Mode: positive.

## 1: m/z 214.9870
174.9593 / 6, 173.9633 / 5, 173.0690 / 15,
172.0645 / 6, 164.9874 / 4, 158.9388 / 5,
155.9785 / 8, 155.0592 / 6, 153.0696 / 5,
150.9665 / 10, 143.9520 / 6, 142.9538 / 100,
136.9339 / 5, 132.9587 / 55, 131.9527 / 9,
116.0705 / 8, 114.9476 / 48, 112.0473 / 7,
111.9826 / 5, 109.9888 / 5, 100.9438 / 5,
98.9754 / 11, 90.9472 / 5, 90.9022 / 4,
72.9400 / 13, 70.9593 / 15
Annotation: Likely inorganic or metal-containing ion. Retention 0.7 min.

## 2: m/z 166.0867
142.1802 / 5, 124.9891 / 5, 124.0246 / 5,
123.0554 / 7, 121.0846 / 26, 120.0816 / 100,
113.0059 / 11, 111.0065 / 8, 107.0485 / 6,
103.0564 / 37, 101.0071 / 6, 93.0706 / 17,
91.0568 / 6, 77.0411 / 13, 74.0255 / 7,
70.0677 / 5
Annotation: Neutral losses: CH2O2 to 120.0816. [M+H]+ of C9H11NO2, probably Phenylalanine, NC(Cc1ccccc1)C(=O)O. This scan alone may not settle the call. Retention 0.8 min.
Chance of each structure for C9H11NO2 [M+H]+: Phenylalanine, NC(Cc1ccccc1)C(=O)O 0.77; none of these 0.23

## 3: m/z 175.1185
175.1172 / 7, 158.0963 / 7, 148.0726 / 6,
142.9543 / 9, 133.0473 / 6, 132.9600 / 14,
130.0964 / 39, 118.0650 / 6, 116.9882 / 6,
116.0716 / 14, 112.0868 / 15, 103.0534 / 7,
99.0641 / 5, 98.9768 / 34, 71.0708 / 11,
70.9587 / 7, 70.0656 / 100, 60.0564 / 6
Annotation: Neutral losses: CH3NO to 130.0964. [M+H]+ of C6H14N4O2; best candidate, uncertain: Arginine, NC(N)=NCCCC(N)C(=O)O. This scan alone may not settle the call. Retention 0.6 min.
Chance of each structure for C6H14N4O2 [M+H]+: Arginine, NC(N)=NCCCC(N)C(=O)O 0.54; none of these 0.46

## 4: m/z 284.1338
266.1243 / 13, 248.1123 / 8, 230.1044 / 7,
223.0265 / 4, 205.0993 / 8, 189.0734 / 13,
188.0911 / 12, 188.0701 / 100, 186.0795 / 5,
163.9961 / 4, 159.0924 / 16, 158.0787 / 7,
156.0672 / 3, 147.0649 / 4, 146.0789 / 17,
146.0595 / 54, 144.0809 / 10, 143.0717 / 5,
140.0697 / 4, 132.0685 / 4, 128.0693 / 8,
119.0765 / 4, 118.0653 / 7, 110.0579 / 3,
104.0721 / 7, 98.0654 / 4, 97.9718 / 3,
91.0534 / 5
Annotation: Neutral losses: H2O to 266.1243. Retention 0.9 min.

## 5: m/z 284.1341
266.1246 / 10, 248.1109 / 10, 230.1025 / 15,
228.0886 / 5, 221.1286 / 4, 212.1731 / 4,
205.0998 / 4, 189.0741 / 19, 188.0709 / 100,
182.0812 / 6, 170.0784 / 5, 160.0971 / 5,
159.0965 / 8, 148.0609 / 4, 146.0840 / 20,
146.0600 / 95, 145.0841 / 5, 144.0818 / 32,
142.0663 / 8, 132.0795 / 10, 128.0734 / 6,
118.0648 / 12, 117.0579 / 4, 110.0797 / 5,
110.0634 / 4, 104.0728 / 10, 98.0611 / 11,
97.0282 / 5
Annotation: Neutral losses: 3 H2O to 230.1025. By mass alone: 98.0611 C5H8NO+. Retention 0.9 min.

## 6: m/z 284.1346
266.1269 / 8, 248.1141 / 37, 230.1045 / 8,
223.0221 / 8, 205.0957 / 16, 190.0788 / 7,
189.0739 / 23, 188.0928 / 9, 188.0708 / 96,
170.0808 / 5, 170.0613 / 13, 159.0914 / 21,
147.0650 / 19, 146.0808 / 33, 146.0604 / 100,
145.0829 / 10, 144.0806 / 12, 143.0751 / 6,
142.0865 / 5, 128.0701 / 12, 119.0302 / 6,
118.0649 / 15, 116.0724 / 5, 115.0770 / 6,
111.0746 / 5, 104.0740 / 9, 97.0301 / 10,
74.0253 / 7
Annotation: Neutral losses: 2 H2O to 248.1141. By mass alone: 146.0808 C6H12NO3+. Retention 1.0 min.

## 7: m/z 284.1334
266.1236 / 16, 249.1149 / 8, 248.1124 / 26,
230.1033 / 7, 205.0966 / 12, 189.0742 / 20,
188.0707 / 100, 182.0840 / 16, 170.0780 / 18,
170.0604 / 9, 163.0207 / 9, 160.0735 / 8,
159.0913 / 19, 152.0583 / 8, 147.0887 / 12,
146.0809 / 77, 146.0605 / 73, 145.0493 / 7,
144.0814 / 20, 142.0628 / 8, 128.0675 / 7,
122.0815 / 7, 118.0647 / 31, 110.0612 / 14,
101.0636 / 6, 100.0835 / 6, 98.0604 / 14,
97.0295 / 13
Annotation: Neutral losses: H2O to 266.1236, 2 H2O to 248.1124. Tentative composition C10H22NO8+. This scan alone may not settle the call. Retention 0.6 min.

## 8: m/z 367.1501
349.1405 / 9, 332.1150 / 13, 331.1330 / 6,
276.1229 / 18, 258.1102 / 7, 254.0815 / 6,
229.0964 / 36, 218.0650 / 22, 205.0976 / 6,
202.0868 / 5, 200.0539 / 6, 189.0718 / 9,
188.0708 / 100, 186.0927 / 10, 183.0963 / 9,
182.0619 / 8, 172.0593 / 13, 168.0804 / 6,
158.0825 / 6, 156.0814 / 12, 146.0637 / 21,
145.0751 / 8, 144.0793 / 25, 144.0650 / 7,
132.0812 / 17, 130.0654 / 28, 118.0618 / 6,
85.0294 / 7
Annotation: Neutral losses: H2O + NH3 to 332.1150. Peaks explained: 332.1150 C17H18NO6+, 276.1229 C15H18NO4+, 229.0964 C13H13N2O2+, 188.0708 C11H10NO2+, 132.0812 C9H10N+, 130.0654 C9H8N+. [M+H]+ of C17H22N2O7; best candidate, uncertain: 1-beta-D-Glucopyranosyl-L-tryptophan, NC(Cc1cn(C2OC(CO)C(O)C(O)C2O)c2ccccc12)C(=O)O. Likely class: Nucleoside and nucleotide analogues. Retention 1.2 min.
Chance of each structure for C17H22N2O7 [M+H]+: 1-beta-D-Glucopyranosyl-L-tryptophan, NC(Cc1cn(C2OC(CO)C(O)C(O)C2O)c2ccccc12)C(=O)O 0.68; Tryptophan 2-C-mannoside, NC(Cc1c(C2OC(CO)C(O)C(O)C2O)[nH]c2ccccc12)C(=O)O 0.09; none of these 0.23

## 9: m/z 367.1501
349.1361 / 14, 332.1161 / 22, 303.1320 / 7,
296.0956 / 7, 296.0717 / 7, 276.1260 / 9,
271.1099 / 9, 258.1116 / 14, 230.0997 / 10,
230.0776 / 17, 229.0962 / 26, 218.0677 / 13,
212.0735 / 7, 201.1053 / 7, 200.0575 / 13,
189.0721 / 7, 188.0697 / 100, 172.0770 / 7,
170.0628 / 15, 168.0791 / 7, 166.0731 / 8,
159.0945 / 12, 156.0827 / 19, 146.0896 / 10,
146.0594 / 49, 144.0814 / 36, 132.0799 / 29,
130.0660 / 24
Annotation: The ion is C17H23N2O7+. This scan alone may not settle the call. Retention 1.3 min.

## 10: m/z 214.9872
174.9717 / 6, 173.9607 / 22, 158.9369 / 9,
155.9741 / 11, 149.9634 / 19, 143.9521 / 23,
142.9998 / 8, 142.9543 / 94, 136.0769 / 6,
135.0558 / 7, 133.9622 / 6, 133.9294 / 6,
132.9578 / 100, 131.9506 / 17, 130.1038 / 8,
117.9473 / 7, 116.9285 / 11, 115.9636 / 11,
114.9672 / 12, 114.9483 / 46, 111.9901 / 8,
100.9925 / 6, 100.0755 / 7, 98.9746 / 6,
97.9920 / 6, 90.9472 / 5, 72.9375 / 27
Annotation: Likely inorganic or metal-containing ion. Retention 1.1 min.

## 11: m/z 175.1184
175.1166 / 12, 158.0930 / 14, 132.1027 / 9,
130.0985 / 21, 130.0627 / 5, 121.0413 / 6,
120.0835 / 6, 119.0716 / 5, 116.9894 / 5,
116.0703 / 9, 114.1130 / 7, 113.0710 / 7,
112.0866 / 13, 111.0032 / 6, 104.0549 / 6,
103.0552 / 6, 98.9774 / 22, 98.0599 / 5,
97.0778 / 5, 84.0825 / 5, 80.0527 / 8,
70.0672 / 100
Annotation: Neutral losses: NH3 to 158.0930, CH3NO to 130.0985. Main product ions: 158.0930 C6H12N3O2+, 130.0985 C5H12N3O+, 112.0866 C5H10N3+. [M+H]+ of C6H14N4O2, probably Arginine, NC(N)=NCCCC(N)C(=O)O. Some main peaks are unassigned, so the spectrum may be mixed. Retention 0.6 min.

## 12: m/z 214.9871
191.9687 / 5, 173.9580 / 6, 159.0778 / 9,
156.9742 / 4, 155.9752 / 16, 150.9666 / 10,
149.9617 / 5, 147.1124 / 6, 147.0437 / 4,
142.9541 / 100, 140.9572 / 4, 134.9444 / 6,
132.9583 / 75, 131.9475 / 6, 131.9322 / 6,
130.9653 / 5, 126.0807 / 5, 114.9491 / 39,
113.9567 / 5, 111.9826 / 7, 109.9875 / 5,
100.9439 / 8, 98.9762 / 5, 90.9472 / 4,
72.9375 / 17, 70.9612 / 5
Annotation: Likely inorganic or metal-containing ion. Retention 1.1 min.

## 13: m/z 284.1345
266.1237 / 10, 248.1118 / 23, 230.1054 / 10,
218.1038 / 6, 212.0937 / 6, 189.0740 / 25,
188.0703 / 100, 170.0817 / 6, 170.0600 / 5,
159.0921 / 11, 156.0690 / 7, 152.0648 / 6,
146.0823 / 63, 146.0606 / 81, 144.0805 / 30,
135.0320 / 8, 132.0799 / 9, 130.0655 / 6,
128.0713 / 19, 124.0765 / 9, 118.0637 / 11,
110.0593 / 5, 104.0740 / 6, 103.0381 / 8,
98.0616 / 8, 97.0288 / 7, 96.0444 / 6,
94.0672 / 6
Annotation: Tentative composition C10H22NO8+. This scan alone may not settle the call. Retention 0.7 min.

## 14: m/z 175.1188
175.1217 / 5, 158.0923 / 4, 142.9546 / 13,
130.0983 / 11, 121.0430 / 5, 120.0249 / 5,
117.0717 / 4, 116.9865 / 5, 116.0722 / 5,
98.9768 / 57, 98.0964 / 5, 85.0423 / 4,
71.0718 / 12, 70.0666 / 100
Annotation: Neutral losses: CH3NO to 130.0983. The ion is C6H15N4O2+. Retention 0.9 min.

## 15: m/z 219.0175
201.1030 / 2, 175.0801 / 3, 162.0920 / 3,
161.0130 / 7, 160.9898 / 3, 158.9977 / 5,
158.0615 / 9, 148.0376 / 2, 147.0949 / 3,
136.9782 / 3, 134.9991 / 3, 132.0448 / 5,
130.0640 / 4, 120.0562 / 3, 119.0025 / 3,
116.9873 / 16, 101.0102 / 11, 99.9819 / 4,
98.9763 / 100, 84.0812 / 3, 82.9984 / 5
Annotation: Likely inorganic or metal-containing ion. This scan alone may not settle the call. Retention 0.7 min.

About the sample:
MS platform: impact
Setting: static 24-well plate, 37 C
Time: 72 h
Medium: Romling artificial sputum medium
Run type: medium control
Title: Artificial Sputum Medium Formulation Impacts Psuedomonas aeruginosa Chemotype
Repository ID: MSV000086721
